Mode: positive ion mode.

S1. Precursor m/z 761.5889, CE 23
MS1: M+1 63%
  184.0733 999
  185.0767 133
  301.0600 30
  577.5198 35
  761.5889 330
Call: [M+H]+ of PC 34:1, C42H82NO8P. The selected precursor is its M+1 isotope peak. Confidence 0.90. Eluted at 516 s.

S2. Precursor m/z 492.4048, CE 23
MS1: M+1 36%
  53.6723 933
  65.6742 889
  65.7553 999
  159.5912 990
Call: Tentative composition C30H54NO4+. A better scan would help confirm this. Some main peaks are unassigned, so the spectrum may be mixed. Eluted at 516 s.

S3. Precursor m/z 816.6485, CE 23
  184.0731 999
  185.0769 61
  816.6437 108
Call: Tentatively the lipid PC 38:1 (C46H90NO8P, [M+H]+). Confidence 0.60. The spectrum may be mixed. Eluted at 516 s.
Peak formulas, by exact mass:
- 184.0731 C5H15NO4P+
- 816.6437 C46H91NO8P+ precursor

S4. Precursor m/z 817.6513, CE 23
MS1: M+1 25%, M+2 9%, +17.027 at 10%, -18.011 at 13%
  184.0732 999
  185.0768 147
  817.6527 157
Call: [M+H]+ of PC 38:1, C46H90NO8P. The selected precursor is its M+1 isotope peak. Confidence 0.93. Eluted at 516 s.

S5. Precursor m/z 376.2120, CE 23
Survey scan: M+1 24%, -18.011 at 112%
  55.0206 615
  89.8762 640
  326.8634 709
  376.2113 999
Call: Tentative composition C21H30NO5+. Another ion of the same compound would help confirm this. Some main peaks are unassigned, so the spectrum may be mixed. Eluted at 517 s.

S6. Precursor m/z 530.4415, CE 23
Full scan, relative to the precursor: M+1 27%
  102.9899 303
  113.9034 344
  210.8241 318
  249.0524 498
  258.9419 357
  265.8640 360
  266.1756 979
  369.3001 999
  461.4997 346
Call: Tentative composition C30H60NO6+. Confidence 0.52. Eluted at 518 s.
Peak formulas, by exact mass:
- 266.1756 C15H24NO3+
- 369.3001 C22H41O4+ loss of C8H19NO2

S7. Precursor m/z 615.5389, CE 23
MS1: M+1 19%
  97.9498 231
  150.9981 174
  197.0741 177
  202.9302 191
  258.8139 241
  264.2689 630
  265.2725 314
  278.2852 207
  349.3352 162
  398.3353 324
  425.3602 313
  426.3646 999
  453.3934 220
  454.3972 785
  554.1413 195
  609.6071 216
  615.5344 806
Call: Tentative composition C36H72NO6+. The selected precursor is its M+1 isotope peak. Eluted at 519 s.

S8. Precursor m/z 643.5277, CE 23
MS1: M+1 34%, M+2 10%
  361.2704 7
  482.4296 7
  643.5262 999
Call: Tentative composition C39H72NaO5+. Eluted at 519 s.
Peak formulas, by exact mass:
- 361.2704 C21H38NaO3+
- 643.5262 C39H72NaO5+ precursor

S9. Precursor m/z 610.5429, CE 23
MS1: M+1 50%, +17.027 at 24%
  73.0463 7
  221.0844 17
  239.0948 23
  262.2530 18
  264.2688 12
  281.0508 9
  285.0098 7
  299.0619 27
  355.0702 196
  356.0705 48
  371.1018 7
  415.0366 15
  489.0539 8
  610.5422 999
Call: Likely siloxane background ion. Confidence 0.95. Eluted at 521 s.

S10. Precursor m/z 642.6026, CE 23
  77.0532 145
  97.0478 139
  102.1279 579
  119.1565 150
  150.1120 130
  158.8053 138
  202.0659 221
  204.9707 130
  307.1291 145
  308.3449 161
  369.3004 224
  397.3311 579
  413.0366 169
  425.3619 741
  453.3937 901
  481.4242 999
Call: Tentative composition C39H80NO5+. This spectrum alone may not be enough to confirm it. Some main peaks are unassigned, so the spectrum may be mixed. The spectrum may be mixed. Eluted at 521 s.

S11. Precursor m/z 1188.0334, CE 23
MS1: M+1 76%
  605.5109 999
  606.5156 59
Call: Composition C72H140NaO10+; not identified further. Another ion of the same compound would help confirm this. Some main peaks are unassigned, so the spectrum may be mixed. Eluted at 522 s.

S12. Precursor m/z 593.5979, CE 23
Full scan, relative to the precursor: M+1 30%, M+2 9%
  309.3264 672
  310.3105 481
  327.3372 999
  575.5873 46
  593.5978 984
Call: [M+H]+ of C38H76N2O2; a weak lead is CCCCCCCCCCCCCCCCCC(=O)NCCNC(=O)CCCCCCCCCCCCCCCCC or something close to it. Class: Fatty Acyls. Confidence 0.67. Eluted at 523 s.
Peak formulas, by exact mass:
- 309.3264 C20H41N2+
- 310.3105 C20H40NO+
- 327.3372 C20H43N2O+
- 575.5873 C38H75N2O+ loss of H2O
- 593.5978 C38H77N2O2+ precursor
Structure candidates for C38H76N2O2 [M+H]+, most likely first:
- CCCCCCCCCCCCCCCCCC(=O)NCCNC(=O)CCCCCCCCCCCCCCCCC: 0.67
- something else: 0.33

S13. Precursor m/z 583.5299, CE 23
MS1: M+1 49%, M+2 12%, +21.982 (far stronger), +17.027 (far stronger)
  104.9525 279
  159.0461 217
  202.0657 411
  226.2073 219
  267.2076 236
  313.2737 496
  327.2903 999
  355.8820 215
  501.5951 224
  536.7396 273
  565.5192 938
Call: Composition C36H71O5+; not identified further. Eluted at 523 s.

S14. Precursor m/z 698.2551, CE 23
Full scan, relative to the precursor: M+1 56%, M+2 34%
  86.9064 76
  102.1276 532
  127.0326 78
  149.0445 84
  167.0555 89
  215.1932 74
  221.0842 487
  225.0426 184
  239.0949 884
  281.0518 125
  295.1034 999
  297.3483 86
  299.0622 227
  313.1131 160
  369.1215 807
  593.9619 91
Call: Unassigned. Eluted at 523 s.

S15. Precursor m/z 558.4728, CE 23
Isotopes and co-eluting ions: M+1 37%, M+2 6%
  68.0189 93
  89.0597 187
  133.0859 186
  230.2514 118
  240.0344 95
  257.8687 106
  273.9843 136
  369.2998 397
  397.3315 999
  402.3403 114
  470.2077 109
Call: Tentative composition C32H64NO6+. Eluted at 523 s.
Peak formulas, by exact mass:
- 369.2998 C22H41O4+ loss of C10H23NO2
- 397.3315 C24H45O4+ loss of C8H19NO2

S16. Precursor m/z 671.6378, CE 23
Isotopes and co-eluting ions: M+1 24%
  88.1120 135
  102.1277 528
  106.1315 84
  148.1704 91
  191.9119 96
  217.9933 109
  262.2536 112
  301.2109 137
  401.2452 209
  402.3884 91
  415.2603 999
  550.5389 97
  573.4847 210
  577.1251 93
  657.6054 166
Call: No confident match or formula. Eluted at 523 s.

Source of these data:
Organism or sample type: Homo sapiens
MS platform: Thermo Orbitrap Exploris 240
Preparation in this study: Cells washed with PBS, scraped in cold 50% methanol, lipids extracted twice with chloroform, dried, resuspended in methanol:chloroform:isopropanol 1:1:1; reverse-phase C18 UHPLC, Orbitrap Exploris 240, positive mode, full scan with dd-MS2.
This injection: strain: HFF-hTERT fibroblasts; treatment: HCMV infection (TB40/E-GFP); time: 24 hours post infection; material: cultured fibroblast cells; sample source: Primary human fibroblast cells (HFF)
Data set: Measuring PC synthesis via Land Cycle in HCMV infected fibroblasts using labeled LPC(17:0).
